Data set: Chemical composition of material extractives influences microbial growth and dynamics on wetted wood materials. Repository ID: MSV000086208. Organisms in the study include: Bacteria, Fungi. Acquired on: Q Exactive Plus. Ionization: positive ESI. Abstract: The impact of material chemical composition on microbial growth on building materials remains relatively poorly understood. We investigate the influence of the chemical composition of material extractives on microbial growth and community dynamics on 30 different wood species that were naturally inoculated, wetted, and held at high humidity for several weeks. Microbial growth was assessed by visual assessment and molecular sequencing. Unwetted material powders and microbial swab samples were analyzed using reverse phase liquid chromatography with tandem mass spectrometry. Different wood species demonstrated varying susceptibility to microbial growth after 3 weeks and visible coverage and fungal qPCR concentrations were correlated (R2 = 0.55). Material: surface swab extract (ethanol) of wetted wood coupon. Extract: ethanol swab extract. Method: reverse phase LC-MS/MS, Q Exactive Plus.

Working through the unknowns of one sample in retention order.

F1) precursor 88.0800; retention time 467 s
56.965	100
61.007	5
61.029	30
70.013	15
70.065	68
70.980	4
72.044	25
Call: No annotation.

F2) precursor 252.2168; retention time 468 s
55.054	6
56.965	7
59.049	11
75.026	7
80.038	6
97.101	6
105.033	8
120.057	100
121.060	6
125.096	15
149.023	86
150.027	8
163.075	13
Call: Not annotated.

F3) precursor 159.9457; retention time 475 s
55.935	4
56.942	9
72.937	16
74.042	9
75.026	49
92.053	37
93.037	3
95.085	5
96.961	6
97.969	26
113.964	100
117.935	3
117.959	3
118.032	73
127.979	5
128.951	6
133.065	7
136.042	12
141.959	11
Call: Reads as inorganic or metal-containing ion. (p = 0.80)

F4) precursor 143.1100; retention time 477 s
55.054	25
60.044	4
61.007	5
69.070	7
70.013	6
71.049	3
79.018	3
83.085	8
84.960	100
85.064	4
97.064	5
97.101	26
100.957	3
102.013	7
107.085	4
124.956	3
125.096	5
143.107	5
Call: Unassigned.

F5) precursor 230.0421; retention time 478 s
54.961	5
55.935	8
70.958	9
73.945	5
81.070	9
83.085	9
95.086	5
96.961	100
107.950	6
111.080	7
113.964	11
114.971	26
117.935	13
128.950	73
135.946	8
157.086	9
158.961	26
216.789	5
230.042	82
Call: Ion formula C10H9NNaO4+; adduct and structure open. This ion alone may not settle the call. Some main peaks are unassigned, so the spectrum may be mixed.

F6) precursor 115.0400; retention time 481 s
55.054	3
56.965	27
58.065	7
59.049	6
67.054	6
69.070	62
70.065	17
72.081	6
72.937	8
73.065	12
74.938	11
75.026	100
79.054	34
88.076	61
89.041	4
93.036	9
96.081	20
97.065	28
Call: Fragments with one fitting formula: 59.049 C3H7O+.

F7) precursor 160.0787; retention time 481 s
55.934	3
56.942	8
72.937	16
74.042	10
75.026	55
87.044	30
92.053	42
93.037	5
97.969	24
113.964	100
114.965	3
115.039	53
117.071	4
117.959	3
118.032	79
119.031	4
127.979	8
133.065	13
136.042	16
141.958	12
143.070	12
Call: Mass differences fit C3H6 to 118.032.

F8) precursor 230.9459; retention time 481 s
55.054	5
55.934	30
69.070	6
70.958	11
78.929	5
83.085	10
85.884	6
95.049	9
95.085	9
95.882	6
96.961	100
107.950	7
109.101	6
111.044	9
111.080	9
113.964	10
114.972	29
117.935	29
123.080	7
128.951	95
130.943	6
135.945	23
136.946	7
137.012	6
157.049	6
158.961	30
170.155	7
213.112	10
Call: Reads as inorganic or metal-containing ion. (p = 0.80)
